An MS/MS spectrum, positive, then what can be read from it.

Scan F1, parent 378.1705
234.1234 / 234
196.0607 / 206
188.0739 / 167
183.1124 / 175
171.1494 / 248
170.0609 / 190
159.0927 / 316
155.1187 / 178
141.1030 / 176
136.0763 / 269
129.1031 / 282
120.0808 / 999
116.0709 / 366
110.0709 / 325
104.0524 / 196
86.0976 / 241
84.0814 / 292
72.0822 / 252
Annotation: Ranked ion formulas (unconfirmed): C15H28N3O6S+ (score 0.33, explains 86%). Low-mass fragments fit 171.1494 C9H19N2O+, 159.0927 C10H11N2+, 155.1187 C8H15N2O+, 141.1030 C7H13N2O+, 136.0763 C8H10NO+, 129.1031 C6H13N2O+, 116.0709 C5H10NO2+, 110.0709 C5H8N3+, 84.0814 C5H10N+. Possible markers: 159.0927 (tryptophan immonium), 136.0763 (tyrosine immonium), 110.0709 (histidine immonium). Observed at 2.2 min.

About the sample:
Organism or sample type: Homo sapiens
Instrument: maXis
Study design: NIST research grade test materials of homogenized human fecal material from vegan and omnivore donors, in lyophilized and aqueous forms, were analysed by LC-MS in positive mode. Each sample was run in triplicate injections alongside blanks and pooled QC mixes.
Method: positive polarity, maXis Q-TOF
Material: homogenized human fecal material
Study: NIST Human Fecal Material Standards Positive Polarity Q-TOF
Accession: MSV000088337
